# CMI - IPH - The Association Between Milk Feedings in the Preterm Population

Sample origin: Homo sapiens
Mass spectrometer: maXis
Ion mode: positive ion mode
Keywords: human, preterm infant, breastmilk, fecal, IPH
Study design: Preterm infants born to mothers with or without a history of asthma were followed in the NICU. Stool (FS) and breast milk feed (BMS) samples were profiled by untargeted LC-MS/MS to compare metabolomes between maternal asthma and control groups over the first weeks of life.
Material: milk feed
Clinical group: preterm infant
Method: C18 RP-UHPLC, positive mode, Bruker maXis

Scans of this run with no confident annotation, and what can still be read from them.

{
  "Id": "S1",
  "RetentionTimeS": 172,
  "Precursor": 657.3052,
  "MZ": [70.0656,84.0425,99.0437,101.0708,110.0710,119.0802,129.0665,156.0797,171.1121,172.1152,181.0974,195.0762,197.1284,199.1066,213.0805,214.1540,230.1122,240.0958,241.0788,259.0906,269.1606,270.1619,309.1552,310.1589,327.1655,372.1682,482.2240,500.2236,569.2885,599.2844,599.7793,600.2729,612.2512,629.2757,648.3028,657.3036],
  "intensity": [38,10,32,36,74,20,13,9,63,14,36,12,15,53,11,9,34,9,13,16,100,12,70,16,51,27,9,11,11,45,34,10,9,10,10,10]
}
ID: Low-mass fragments fit 156.0797 C11H10N+, 101.0708 C4H9N2O+, 70.0656 C4H8N+. Possible markers: 70.0656 (proline immonium). Formula: undetermined. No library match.

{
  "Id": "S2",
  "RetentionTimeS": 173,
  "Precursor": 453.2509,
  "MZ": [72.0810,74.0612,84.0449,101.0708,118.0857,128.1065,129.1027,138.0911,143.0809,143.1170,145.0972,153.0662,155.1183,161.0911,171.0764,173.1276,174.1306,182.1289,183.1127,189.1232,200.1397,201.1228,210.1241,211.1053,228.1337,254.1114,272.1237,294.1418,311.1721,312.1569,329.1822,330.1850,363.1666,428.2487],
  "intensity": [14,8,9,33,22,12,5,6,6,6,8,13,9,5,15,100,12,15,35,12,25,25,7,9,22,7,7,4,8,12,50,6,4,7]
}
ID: Low-mass fragments fit 161.0911 C6H13N2O3+, 155.1183 C8H15N2O+, 143.0809 C6H11N2O2+, 138.0911 C8H12NO+, 129.1027 C6H13N2O+, 118.0857 C5H12NO2+, 101.0708 C4H9N2O+, 84.0449 C4H6NO+, 72.0810 C4H10N+. Formula: undetermined. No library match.

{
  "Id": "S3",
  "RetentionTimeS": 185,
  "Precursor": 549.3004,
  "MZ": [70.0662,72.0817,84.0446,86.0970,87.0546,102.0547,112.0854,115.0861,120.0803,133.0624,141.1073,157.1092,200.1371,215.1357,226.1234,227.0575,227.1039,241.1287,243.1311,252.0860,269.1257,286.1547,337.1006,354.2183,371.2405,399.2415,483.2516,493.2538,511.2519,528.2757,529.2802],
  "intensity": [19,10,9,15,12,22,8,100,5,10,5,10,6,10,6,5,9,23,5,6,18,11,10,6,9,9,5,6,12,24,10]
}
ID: Low-mass fragments fit 115.0861 C5H11N2O+, 102.0547 C4H8NO2+, 87.0546 C3H7N2O+, 86.0970 C5H12N+, 84.0446 C4H6NO+. Formula: undetermined. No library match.

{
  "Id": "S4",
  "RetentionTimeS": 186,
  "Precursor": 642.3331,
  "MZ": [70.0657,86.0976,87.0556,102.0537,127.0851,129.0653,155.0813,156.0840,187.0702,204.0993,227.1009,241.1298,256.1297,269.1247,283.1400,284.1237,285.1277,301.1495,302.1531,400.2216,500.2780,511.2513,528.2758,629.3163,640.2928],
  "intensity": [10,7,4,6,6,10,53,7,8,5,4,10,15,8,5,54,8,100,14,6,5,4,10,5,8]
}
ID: Low-mass fragments fit 129.0653 C5H9N2O2+, 102.0537 C4H8NO2+, 70.0657 C4H8N+. Formula: undetermined. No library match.

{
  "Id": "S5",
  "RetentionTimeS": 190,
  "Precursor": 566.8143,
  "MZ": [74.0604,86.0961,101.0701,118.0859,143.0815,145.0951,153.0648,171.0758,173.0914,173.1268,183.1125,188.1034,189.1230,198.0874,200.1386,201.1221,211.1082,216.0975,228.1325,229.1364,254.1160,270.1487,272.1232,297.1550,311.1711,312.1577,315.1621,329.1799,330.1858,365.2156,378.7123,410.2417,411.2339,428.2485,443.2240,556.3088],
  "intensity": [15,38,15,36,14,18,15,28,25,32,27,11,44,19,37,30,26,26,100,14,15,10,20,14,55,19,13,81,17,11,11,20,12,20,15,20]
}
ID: Low-mass fragments fit 173.0914 C7H13N2O3+, 171.0758 C7H11N2O3+, 118.0859 C5H12NO2+, 101.0701 C4H9N2O+, 86.0961 C5H12N+, 74.0604 C3H8NO+. Possible markers: 86.0961 (leucine or isoleucine immonium). Formula: undetermined. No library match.

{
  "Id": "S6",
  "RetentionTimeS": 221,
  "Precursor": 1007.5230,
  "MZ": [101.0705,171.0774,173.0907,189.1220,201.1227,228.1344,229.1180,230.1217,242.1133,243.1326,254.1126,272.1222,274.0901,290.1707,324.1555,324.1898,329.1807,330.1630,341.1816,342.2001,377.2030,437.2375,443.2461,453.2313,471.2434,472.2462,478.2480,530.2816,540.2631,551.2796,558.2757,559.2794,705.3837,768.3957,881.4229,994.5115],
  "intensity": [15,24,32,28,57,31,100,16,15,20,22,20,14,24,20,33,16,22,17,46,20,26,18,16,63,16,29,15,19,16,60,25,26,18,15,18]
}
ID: Low-mass fragments fit 173.0907 C7H13N2O3+, 101.0705 C4H9N2O+. Formula: undetermined. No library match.

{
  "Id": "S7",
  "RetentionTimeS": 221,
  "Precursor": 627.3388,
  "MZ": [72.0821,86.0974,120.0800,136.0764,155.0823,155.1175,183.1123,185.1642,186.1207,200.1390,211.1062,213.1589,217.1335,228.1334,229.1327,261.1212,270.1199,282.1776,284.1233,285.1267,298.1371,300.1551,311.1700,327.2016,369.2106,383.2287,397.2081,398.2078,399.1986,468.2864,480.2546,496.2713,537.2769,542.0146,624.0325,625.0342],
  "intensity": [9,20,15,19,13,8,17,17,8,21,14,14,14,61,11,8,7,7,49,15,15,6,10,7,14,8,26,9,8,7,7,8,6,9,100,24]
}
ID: Low-mass fragments fit 155.1175 C8H15N2O+, 120.0800 C8H10N+. Formula: undetermined. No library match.

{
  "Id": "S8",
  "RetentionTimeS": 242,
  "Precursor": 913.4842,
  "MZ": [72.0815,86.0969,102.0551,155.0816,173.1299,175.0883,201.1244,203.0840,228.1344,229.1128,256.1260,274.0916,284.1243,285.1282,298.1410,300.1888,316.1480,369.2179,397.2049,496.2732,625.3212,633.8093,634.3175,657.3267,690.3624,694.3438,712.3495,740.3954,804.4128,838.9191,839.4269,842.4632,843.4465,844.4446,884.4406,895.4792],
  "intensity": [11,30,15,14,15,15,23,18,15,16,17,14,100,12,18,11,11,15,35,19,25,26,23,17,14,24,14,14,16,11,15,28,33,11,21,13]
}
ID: Low-mass fragments fit 102.0551 C4H8NO2+, 86.0969 C5H12N+. Possible markers: 86.0969 (leucine or isoleucine immonium). Formula: undetermined. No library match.

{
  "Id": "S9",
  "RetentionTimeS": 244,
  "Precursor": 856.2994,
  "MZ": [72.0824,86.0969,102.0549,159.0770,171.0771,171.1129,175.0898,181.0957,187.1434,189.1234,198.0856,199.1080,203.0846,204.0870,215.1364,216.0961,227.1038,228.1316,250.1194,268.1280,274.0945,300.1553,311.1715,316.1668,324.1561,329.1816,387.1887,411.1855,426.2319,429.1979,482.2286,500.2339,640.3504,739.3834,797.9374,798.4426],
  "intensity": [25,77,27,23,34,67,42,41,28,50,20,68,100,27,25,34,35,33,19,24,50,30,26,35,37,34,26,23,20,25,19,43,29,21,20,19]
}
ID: Low-mass fragments fit 102.0549 C4H8NO2+, 86.0969 C5H12N+. Possible markers: 86.0969 (leucine or isoleucine immonium). Formula: undetermined. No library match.

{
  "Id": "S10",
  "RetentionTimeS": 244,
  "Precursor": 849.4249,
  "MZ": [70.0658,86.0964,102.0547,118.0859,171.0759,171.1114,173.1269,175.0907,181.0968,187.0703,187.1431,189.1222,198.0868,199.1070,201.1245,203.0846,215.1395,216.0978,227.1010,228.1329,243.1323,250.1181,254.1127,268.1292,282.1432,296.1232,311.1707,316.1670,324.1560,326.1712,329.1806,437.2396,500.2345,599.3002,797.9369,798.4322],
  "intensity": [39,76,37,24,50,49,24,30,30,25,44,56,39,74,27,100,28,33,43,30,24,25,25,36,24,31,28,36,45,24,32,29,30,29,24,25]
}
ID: Low-mass fragments fit 171.0759 C7H11N2O3+, 118.0859 C5H12NO2+, 102.0547 C4H8NO2+, 86.0964 C5H12N+, 70.0658 C4H8N+. Possible markers: 86.0964 (leucine or isoleucine immonium), 70.0658 (proline immonium). Formula: undetermined. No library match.

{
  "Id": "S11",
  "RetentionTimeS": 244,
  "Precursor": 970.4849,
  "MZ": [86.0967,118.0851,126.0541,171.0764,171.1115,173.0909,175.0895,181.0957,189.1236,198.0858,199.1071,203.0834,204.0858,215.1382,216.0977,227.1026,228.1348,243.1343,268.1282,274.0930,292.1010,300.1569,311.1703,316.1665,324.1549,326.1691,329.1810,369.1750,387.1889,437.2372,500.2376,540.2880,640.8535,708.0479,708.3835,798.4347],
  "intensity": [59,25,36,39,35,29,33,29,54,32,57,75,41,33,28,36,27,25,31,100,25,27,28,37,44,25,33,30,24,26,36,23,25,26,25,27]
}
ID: Low-mass fragments fit 173.0909 C7H13N2O3+, 118.0851 C5H12NO2+, 86.0967 C5H12N+. Possible markers: 86.0967 (leucine or isoleucine immonium). Formula: undetermined. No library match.

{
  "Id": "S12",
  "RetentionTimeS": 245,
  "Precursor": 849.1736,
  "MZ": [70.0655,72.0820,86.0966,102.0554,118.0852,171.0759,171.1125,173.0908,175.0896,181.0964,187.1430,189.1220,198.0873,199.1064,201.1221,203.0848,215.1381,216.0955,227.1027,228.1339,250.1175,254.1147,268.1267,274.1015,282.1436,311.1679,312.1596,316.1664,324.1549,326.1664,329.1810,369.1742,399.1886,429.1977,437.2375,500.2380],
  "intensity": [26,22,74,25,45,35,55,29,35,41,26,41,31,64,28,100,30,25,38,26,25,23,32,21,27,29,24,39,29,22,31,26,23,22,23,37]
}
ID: Low-mass fragments fit 173.0908 C7H13N2O3+, 171.0759 C7H11N2O3+, 118.0852 C5H12NO2+, 102.0554 C4H8NO2+, 86.0966 C5H12N+, 70.0655 C4H8N+. Possible markers: 86.0966 (leucine or isoleucine immonium), 70.0655 (proline immonium). Formula: undetermined. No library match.

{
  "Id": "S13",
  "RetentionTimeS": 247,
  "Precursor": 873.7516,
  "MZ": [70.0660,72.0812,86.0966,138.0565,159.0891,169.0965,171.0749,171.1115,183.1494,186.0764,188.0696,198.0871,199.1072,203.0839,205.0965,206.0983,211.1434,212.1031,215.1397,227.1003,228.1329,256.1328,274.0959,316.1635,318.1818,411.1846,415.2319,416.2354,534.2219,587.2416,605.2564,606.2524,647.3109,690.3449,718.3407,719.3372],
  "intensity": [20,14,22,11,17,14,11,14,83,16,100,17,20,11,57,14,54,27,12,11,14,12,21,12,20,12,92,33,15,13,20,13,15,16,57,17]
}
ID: Low-mass fragments fit 86.0966 C5H12N+, 72.0812 C4H10N+. Possible markers: 86.0966 (leucine or isoleucine immonium). Formula: undetermined. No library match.

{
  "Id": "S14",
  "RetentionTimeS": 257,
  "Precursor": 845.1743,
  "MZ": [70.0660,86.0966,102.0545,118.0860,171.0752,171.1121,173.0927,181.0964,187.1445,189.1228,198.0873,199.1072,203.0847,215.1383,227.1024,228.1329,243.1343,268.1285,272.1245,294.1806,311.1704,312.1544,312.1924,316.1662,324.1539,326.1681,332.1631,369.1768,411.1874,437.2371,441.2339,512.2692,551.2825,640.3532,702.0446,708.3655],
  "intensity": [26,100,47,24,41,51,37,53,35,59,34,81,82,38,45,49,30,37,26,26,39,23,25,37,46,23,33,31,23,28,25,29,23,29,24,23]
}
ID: Low-mass fragments fit 171.0752 C7H11N2O3+, 118.0860 C5H12NO2+, 102.0545 C4H8NO2+, 86.0966 C5H12N+. Possible markers: 86.0966 (leucine or isoleucine immonium). Formula: undetermined. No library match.

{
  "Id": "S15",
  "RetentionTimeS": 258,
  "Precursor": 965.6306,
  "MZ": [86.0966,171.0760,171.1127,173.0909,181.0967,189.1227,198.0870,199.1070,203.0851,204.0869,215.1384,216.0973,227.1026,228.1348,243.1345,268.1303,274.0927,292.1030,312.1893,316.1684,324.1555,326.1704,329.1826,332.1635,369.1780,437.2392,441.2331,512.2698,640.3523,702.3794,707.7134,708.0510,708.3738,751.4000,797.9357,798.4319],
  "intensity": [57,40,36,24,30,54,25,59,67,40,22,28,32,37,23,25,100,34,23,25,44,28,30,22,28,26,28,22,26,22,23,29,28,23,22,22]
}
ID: Low-mass fragments fit 173.0909 C7H13N2O3+, 86.0966 C5H12N+. Possible markers: 86.0966 (leucine or isoleucine immonium). Formula: undetermined. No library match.

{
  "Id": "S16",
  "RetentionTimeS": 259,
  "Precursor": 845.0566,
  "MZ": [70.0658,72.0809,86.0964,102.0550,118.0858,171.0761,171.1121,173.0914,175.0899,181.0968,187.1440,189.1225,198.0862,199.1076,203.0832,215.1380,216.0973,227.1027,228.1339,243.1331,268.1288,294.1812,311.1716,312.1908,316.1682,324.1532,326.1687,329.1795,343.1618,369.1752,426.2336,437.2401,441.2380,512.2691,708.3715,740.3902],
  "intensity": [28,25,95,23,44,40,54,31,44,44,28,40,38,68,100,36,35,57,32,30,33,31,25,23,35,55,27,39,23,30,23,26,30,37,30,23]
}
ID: Low-mass fragments fit 173.0914 C7H13N2O3+, 118.0858 C5H12NO2+, 102.0550 C4H8NO2+, 86.0964 C5H12N+, 72.0809 C4H10N+, 70.0658 C4H8N+. Possible markers: 86.0964 (leucine or isoleucine immonium), 70.0658 (proline immonium). Formula: undetermined. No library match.
